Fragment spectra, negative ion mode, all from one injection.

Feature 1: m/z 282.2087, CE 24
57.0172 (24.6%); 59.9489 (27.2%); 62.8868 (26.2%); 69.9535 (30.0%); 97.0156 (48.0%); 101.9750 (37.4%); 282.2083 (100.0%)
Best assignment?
Ion formula C16H28NO3-; adduct and structure open. A better scan would help confirm this. RT 5.1 min.

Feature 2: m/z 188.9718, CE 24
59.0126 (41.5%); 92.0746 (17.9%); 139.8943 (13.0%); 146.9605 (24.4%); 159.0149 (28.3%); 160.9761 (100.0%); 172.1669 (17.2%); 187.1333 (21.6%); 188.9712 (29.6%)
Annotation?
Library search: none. No confident formula. Neutral losses: CO to 160.9761, C2H2O to 146.9605. RT 5.2 min.

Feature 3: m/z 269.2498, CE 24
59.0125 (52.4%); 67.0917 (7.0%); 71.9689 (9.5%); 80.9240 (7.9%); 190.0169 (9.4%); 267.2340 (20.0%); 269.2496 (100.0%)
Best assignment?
Ion formula probably C17H33O2-. The spectrum may be mixed. RT 5.2 min.

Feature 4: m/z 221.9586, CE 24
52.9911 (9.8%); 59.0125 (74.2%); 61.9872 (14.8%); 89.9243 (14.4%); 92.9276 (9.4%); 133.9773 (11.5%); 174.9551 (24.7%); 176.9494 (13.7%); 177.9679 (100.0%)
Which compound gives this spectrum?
Likely inorganic or metal-containing ion. RT 5.1 min.

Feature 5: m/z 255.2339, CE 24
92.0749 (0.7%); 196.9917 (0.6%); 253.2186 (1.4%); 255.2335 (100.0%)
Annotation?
Ion formula probably C16H31O2-. RT 4.9 min.

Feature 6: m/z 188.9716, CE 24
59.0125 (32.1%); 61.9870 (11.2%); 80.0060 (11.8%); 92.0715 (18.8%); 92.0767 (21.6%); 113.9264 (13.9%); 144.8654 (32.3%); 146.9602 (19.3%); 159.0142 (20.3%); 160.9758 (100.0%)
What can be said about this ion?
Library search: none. No confident formula. Neutral losses: CO to 160.9758, C2H2O to 146.9602. RT 4.8 min.

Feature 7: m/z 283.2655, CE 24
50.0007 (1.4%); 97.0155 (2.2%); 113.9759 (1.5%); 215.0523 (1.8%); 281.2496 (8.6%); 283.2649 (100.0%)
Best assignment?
C18H35O2-; most likely C18H36O2 as [M-H]-. No structure assigned. RT 4.8 min.

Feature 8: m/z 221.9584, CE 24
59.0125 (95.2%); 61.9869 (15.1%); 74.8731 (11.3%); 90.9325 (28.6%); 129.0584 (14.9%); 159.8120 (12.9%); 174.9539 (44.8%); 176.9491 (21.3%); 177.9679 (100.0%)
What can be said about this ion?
Likely inorganic or metal-containing ion. RT 4.9 min.

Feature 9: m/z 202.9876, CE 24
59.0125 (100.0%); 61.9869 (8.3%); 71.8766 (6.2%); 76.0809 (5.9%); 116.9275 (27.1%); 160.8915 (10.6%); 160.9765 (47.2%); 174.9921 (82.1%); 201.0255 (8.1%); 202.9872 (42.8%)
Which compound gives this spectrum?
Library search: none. No confident formula. Neutral losses: CO to 174.9921, C2H2O to 160.9765. RT 4.8 min.

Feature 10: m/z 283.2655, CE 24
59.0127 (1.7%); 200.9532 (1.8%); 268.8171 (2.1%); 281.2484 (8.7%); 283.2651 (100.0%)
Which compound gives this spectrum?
C18H35O2-; most likely C18H36O2 as [M-H]-. No structure assigned. RT 5.1 min.

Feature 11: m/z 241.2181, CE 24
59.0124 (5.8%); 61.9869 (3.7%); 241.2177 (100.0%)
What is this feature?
Ion formula C15H29O2-; adduct and structure open. A better scan would help confirm this. RT 5.3 min.

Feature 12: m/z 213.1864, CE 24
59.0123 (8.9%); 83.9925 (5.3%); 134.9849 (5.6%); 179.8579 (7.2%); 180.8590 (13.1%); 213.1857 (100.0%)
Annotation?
Ion formula C13H25O2-; adduct and structure open. A better scan would help confirm this. RT 5.1 min.

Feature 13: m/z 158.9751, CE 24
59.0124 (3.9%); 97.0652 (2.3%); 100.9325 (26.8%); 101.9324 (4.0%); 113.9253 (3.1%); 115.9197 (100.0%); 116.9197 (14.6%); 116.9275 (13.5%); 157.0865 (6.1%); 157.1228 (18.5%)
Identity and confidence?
Likely inorganic or metal-containing ion. RT 4.8 min.

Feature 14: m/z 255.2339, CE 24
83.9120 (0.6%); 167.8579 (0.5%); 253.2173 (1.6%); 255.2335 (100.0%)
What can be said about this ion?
Ion formula probably C16H31O2-. RT 5.1 min.

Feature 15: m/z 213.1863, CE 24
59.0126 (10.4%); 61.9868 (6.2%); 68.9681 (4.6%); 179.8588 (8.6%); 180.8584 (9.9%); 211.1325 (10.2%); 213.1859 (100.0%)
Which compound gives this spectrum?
Ion formula probably C13H25O2-. A better scan would help confirm this. RT 4.9 min.

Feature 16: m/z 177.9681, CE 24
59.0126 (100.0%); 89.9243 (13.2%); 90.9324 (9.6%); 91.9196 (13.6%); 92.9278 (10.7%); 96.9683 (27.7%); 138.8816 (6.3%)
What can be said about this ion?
Likely inorganic or metal-containing ion. RT 5.2 min.

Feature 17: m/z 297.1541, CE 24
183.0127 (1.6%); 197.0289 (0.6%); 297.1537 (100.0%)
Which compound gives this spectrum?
C16H25O3S-; most likely C16H26O3S as [M-H]-. No structure assigned. A better scan would help confirm this. RT 4.9 min.
Structure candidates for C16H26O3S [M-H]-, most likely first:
- 4-decan-2-ylbenzenesulfonic acid, CCCCCCCCC(C)c1ccc(S(=O)(=O)O)cc1 (16%)
- 4-decan-3-ylbenzenesulfonic acid, CCCCCCCC(CC)c1ccc(S(=O)(=O)O)cc1 (6%)
- C10-LAS, CCCCCCC(CCC)c1ccc(S(=O)(=O)O)cc1 (4%)
- 4-decan-5-ylbenzenesulfonic acid, CCCCCC(CCCC)c1ccc(S(=O)(=O)O)cc1 (3%)
- something else (71%)
Peak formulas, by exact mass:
- 183.0127: C8H7O3S-
- 297.1537: precursor

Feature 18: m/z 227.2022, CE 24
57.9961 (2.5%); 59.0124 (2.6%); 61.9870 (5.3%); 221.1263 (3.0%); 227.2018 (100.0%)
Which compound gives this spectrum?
Ion formula probably C14H27O2-. A better scan would help confirm this. RT 5.2 min.

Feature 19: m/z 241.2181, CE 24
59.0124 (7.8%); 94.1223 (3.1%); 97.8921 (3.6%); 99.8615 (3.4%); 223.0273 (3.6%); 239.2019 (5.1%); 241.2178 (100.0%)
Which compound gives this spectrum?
Ion formula probably C15H29O2-. RT 5.1 min.

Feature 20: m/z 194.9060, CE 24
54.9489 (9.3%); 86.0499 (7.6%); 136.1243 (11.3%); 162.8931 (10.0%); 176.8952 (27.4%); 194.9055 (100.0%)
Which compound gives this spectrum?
Likely inorganic or metal-containing ion. RT 4.9 min.

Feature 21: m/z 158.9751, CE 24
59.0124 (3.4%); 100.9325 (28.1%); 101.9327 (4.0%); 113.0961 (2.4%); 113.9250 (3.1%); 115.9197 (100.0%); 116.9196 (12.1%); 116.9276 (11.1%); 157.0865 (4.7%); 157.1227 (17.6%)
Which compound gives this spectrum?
Likely inorganic or metal-containing ion. RT 5.1 min.

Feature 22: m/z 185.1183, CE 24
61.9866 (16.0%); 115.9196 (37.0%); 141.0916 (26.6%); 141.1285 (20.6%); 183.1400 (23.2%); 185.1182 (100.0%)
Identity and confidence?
Ion formula probably C10H17O3-. The spectrum may be mixed. RT 5.2 min.

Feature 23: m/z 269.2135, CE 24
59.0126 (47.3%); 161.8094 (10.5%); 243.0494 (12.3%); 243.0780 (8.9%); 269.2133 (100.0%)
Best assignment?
Ion formula probably C16H29O3-. The spectrum may be mixed. RT 5.1 min.

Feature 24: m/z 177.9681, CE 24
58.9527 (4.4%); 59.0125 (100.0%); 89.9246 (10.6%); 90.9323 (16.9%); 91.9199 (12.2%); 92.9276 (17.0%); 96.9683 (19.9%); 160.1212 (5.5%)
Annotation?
Likely inorganic or metal-containing ion. RT 4.8 min.

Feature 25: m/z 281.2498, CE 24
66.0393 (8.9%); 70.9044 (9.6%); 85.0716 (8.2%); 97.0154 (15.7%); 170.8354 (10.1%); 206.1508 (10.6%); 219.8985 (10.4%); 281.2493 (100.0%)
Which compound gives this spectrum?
Ion formula probably C18H33O2-. RT 5.1 min.

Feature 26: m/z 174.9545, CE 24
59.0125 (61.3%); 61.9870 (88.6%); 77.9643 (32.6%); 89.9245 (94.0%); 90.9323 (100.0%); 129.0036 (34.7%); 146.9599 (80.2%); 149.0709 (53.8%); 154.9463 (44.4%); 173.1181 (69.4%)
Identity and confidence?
Likely inorganic or metal-containing ion. RT 5.1 min.

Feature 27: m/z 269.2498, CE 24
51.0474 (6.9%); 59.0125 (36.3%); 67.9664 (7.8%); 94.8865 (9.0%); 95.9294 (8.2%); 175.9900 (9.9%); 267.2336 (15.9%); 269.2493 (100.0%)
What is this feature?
Ion formula probably C17H33O2-. The spectrum may be mixed. RT 5.0 min.

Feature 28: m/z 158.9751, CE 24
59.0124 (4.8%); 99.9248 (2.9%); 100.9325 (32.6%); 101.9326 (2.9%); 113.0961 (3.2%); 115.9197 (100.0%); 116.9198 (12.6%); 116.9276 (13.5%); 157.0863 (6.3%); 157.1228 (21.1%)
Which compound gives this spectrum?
Likely inorganic or metal-containing ion. RT 5.0 min.

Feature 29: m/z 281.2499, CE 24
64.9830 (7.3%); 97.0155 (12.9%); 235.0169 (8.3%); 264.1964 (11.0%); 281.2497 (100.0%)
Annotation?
Ion formula probably C18H33O2-. RT 5.0 min.

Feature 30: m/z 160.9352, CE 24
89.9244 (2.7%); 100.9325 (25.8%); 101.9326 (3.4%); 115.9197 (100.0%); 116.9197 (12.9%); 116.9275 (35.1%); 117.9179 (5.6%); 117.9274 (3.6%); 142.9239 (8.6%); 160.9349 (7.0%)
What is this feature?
Likely inorganic or metal-containing ion. RT 5.1 min.

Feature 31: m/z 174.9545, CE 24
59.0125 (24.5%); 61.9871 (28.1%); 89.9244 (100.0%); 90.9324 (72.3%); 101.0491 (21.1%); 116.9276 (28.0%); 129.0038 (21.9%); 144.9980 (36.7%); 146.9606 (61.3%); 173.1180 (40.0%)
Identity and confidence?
Likely inorganic or metal-containing ion. RT 4.9 min.

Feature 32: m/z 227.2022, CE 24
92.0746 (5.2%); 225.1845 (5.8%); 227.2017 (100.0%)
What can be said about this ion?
Ion formula probably C14H27O2-. A better scan would help confirm this. RT 5.1 min.

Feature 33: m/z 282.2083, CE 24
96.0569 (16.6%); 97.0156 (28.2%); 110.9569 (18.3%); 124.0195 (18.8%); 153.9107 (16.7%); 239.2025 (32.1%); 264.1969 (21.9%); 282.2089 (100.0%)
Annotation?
Ion formula probably C16H28NO3-. A better scan would help confirm this. RT 4.9 min.

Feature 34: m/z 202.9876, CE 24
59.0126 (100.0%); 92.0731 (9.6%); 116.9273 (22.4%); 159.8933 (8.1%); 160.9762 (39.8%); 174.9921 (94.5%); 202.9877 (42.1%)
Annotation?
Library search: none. No confident formula. Neutral losses: CO to 174.9921, C2H2O to 160.9762. RT 5.1 min.

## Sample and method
Species: Homo sapiens
Mass spectrometer: Thermo Q Exactive Orbitrap
Strain: mobilized peripheral blood CD34+ cells
Material: cultured cells
Sample: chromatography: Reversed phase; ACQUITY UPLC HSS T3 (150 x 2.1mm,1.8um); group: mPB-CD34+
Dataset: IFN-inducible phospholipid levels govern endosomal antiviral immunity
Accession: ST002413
